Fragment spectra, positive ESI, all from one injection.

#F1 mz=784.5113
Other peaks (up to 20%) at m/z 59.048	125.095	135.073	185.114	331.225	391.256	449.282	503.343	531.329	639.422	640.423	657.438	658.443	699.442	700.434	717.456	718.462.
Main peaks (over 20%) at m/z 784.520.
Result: Best ion formula, uncertain: C42H74NO12+. A better scan would help confirm this. Retention time: 3.4 min.

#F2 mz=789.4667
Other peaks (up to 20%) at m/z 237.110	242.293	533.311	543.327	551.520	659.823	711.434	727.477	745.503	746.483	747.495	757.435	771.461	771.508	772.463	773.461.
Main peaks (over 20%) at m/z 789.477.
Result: Mass differences fit H2O to 771.461. Best ion formula, uncertain: C42H70NaO12+. A better scan would help confirm this. Retention time: 3.4 min.

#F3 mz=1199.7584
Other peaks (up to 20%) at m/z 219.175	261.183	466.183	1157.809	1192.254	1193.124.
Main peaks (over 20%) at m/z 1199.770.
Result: Tentatively Antioxidant 1010, CC(C)(C)c1cc(CCC(=O)OCC(COC(=O)CCc2cc(C(C)(C)C)c(O)c(C(C)(C)C)c2)(COC(=O)CCc2cc(C(C)(C)C)c(O)c(C(C)(C)C)c2)COC(=O)CCc2cc(C(C)(C)C)c(O)c(C(C)(C)C)c2)cc(C(C)(C)C)c1O (C73H108O12, [M+Na]+). A better scan would help confirm this. Retention time: 3.4 min.
Candidates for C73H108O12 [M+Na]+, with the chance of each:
Antioxidant 1010, CC(C)(C)c1cc(CCC(=O)OCC(COC(=O)CCc2cc(C(C)(C)C)c(O)c(C(C)(C)C)c2)(COC(=O)CCc2cc(C(C)(C)C)c(O)c(C(C)(C)C)c2)COC(=O)CCc2cc(C(C)(C)C)c(O)c(C(C)(C)C)c2)cc(C(C)(C)C)c1O (59%)
other (41%)

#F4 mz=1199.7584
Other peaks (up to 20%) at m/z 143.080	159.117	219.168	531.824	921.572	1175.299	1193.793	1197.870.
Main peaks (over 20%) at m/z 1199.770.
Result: Best ion formula, uncertain: C73H108NaO12+. A better scan would help confirm this. Retention time: 3.4 min.

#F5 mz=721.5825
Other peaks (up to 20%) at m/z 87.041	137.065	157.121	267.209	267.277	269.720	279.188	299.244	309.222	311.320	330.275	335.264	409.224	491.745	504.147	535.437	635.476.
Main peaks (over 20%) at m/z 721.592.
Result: Best ion formula, uncertain: C51H77O2+. A better scan would help confirm this. Retention time: 3.4 min.

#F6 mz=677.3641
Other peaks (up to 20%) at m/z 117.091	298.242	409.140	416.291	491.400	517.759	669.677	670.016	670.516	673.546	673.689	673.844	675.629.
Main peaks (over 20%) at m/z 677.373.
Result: Best ion formula, uncertain: C41H49N4O5+. A better scan would help confirm this. Retention time: 3.4 min.

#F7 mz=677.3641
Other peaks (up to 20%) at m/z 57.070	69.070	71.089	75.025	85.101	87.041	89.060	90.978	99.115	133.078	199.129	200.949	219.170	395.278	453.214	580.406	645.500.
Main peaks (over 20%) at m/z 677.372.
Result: Best ion formula, uncertain: C41H49N4O5+. A better scan would help confirm this. Retention time: 3.5 min.

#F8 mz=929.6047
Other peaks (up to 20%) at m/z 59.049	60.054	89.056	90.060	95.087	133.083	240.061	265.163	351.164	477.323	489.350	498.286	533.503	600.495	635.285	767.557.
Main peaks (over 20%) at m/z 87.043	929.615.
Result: Mass differences fit C6H10O5 to 767.557. By mass alone: 87.043 C4H7O2+, 59.049 C3H7O+. No formula scored well. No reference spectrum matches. Retention time: 3.5 min.

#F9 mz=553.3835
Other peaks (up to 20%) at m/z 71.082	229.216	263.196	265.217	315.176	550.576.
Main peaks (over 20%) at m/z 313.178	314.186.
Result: Fragment formulas: 313.178 C15H30NaO3S+, 263.196 C15H28NaO2+, 229.216 C14H29O2+. Best ion formula, uncertain: C30H58NaO5S+. Retention time: 3.5 min.
Candidates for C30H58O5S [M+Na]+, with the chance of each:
Didodecyl 3,3'-sulphinylbispropionate, CCCCCCCCCCCCOC(=O)CC[S+]([O-])CCC(=O)OCCCCCCCCCCCC (37%)
other (63%)

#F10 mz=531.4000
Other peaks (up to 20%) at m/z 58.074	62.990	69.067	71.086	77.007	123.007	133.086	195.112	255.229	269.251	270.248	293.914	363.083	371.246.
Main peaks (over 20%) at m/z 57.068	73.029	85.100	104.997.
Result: [M+H]+ of C33H54O5; a weak lead is vitamin e succinate, Cc1c(C)c2c(c(C)c1OC(=O)CCC(=O)O)CCC(C)(CCCC(C)CCCC(C)CCCC(C)C)O2 or something close to it. Another ion of the same compound would help confirm this. Retention time: 3.5 min.

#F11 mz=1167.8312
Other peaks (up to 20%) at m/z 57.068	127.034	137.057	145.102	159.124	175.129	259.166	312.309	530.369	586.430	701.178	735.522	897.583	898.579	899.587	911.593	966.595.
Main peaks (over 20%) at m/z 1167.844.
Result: By mass alone: 145.102 C11H13+, 57.068 C4H9+. No formula scored well. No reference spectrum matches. Retention time: 3.6 min.

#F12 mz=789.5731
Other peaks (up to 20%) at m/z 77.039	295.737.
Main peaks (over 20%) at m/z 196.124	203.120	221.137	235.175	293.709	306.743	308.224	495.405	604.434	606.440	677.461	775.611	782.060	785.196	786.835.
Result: Best ion formula, uncertain: C52H78NaO4+. Another ion of the same compound would help confirm this. Retention time: 3.6 min.

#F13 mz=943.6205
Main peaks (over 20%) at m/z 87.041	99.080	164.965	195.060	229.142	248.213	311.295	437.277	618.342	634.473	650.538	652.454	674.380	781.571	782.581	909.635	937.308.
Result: Mass differences fit H2S to 909.635, C6H10O5 to 781.571. No formula scored well. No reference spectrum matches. Retention time: 3.6 min.

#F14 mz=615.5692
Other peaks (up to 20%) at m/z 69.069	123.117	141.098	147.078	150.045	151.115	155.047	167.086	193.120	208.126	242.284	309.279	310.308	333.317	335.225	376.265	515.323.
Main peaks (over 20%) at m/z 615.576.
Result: By mass alone: 123.117 C9H15+, 69.069 C5H9+. No formula scored well. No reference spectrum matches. Retention time: 3.6 min.

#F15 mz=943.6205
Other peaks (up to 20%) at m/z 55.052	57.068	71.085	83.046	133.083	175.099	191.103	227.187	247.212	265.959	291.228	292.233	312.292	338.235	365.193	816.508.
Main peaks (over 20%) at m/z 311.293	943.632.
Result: By mass alone: 71.085 C5H11+, 57.068 C4H9+. No formula scored well. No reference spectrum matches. Retention time: 3.7 min.

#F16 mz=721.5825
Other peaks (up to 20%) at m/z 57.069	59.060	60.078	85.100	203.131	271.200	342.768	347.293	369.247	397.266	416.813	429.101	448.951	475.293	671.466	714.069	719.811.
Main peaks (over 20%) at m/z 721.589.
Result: By mass alone: 85.100 C6H13+, 59.060 C2H7N2+, 57.069 C4H9+. No formula scored well. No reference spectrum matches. Retention time: 3.7 min.

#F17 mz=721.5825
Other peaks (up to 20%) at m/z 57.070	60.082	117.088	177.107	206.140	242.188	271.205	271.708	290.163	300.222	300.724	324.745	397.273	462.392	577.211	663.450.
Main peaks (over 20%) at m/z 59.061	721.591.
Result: By mass alone: 60.082 C3H10N+, 59.061 C2H7N2+, 57.070 C4H9+. No formula scored well. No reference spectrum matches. Retention time: 3.7 min.

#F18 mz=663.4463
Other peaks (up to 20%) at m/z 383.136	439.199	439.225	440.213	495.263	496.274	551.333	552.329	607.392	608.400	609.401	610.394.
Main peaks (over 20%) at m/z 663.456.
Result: Peaks explained: 607.392 C38H56O4P+, 495.263 C30H40O4P+. [M+H]+ of C42H63O4P, probably Tris(2,4-di-tert-butylphenyl)phosphate, CC(C)(C)c1ccc(OP(=O)(Oc2ccc(C(C)(C)C)cc2C(C)(C)C)Oc2ccc(C(C)(C)C)cc2C(C)(C)C)c(C(C)(C)C)c1. Likely class: Organic phosphoric acids and derivatives. Retention time: 3.8 min.
Candidates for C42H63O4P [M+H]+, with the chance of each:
Tris(2,4-di-tert-butylphenyl)phosphate, CC(C)(C)c1ccc(OP(=O)(Oc2ccc(C(C)(C)C)cc2C(C)(C)C)Oc2ccc(C(C)(C)C)cc2C(C)(C)C)c(C(C)(C)C)c1 (88%)
other (12%)

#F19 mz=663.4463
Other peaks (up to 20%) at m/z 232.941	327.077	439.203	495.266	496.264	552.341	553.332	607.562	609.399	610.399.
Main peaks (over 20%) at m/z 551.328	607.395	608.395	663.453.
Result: Peaks explained: 607.395 C38H56O4P+, 551.328 C34H48O4P+. [M+H]+ of C42H63O4P, probably Tris(2,4-di-tert-butylphenyl)phosphate, CC(C)(C)c1ccc(OP(=O)(Oc2ccc(C(C)(C)C)cc2C(C)(C)C)Oc2ccc(C(C)(C)C)cc2C(C)(C)C)c(C(C)(C)C)c1. Likely class: Organic phosphoric acids and derivatives. Retention time: 3.8 min.
Candidates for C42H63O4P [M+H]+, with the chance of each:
Tris(2,4-di-tert-butylphenyl)phosphate, CC(C)(C)c1ccc(OP(=O)(Oc2ccc(C(C)(C)C)cc2C(C)(C)C)Oc2ccc(C(C)(C)C)cc2C(C)(C)C)c(C(C)(C)C)c1 (87%)
other (13%)

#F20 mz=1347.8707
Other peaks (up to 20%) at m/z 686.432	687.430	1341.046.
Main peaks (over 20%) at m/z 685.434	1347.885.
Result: The ion is C84H126NaO8P2+. Another ion of the same compound would help confirm this. Retention time: 3.8 min.

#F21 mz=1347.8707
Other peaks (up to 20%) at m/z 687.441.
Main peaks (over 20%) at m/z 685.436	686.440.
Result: The ion is C84H126NaO8P2+. Another ion of the same compound would help confirm this. Some main peaks are unassigned, so the spectrum may be mixed. Retention time: 3.8 min.

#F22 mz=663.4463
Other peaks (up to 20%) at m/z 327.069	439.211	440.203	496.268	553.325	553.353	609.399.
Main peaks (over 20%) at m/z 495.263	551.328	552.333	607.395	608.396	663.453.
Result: Main product ions: 607.395 C38H56O4P+, 551.328 C34H48O4P+, 495.263 C30H40O4P+. [M+H]+ of C42H63O4P, probably Tris(2,4-di-tert-butylphenyl)phosphate, CC(C)(C)c1ccc(OP(=O)(Oc2ccc(C(C)(C)C)cc2C(C)(C)C)Oc2ccc(C(C)(C)C)cc2C(C)(C)C)c(C(C)(C)C)c1. Likely class: Organic phosphoric acids and derivatives. Retention time: 3.8 min.
Candidates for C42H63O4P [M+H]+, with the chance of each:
Tris(2,4-di-tert-butylphenyl)phosphate, CC(C)(C)c1ccc(OP(=O)(Oc2ccc(C(C)(C)C)cc2C(C)(C)C)Oc2ccc(C(C)(C)C)cc2C(C)(C)C)c(C(C)(C)C)c1 (88%)
other (12%)

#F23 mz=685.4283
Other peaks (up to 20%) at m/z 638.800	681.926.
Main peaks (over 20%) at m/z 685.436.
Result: The ion is C42H63NaO4P+. Another ion of the same compound would help confirm this. Retention time: 3.8 min.

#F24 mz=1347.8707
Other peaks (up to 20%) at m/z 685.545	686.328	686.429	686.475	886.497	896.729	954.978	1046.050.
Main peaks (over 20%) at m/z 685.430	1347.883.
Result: The ion is C84H126NaO8P2+. Another ion of the same compound would help confirm this. Retention time: 3.8 min.

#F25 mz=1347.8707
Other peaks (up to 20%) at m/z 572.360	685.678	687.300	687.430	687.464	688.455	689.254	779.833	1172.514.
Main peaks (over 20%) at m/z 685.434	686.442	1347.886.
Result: The ion is C84H126NaO8P2+. Another ion of the same compound would help confirm this. Some main peaks are unassigned, so the spectrum may be mixed. Retention time: 3.8 min.

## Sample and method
Organism or sample type: Antarctic bacteria
Instrument: Agilent QTOF
Sample metadata: treatment: untreated control; medium: SCA
Data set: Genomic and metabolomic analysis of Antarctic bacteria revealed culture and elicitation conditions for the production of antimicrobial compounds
Keywords: Metabolome, Antarctic, Bacteria
